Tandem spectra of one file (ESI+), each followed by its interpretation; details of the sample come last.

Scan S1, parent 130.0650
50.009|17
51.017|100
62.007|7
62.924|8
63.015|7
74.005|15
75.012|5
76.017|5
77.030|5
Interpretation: Ion formula probably C9H8N+. Much of the strong signal is not assigned to this ion. Retention 1.4 min.

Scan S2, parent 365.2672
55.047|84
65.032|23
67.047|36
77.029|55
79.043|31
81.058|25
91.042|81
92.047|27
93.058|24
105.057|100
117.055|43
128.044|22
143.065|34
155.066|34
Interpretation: The ion is C22H37O4+. This scan alone may not settle the call. Much of the strong signal is not assigned to this ion. Retention 1.4 min.

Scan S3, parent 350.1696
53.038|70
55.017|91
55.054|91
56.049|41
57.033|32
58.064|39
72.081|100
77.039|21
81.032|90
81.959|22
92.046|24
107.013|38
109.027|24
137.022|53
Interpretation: Low-mass fragments fit 72.081 C4H10N+, 58.064 C3H8N+, 57.033 C3H5O+, 56.049 C3H6N+, 55.054 C4H7+, 55.017 C3H3O+. Tentative formulas, best first: C17H24N3O5+ (score 0.26, explains 87%). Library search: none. Retention 1.4 min.

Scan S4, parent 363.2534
55.054|100 C4H7+
65.039|35 C5H5+
67.054|25 C5H7+
77.037|47 C6H5+
79.052|41 C6H7+
91.054|90 C7H7+
93.070|74 C7H9+
95.086|24 C7H11+
105.068|41 C8H9+
117.070|35 C9H9+
119.085|36 C9H11+
128.060|49
129.068|34 C10H9+
181.099|26
Interpretation: Ion C22H35O4+, likely [M+H]+ of C22H34O4; structure open. Retention 1.5 min.

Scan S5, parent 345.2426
55.017|28 C3H3O+
67.054|45 C5H7+
77.038|34 C6H5+
79.054|38 C6H7+
81.069|57 C6H9+
91.053|98 C7H7+
93.071|38
105.069|100 C8H9+
119.083|27
127.053|32 C10H7+
128.059|43
129.070|29 C10H9+
156.066|28
181.097|43
Interpretation: Ion formula probably C22H33O3+. Retention 1.5 min.

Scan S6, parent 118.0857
50.014|60
51.022|31 C4H3+ (CH9NO2 lost)
58.066|100 C3H8N+ (C2H4O2 lost)
59.068|25
62.013|9
65.037|8
77.037|16
88.023|8
Interpretation: The ion is C5H12NO2+. This scan alone may not settle the call. Retention 1.5 min.

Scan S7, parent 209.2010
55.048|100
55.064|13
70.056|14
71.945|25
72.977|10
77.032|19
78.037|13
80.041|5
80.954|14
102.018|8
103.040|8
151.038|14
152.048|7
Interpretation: Ion formula probably C13H25N2+. This scan alone may not settle the call. Much of the strong signal is not assigned to this ion. Retention 1.5 min.

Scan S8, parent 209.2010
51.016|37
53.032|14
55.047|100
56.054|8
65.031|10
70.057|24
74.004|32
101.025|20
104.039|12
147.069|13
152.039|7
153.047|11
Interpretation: Ion formula probably C13H25N2+. This scan alone may not settle the call. Much of the strong signal is not assigned to this ion. Retention 1.5 min.

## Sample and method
Organism: Antarctic bacteria
Acquired on: Agilent QTOF
Study: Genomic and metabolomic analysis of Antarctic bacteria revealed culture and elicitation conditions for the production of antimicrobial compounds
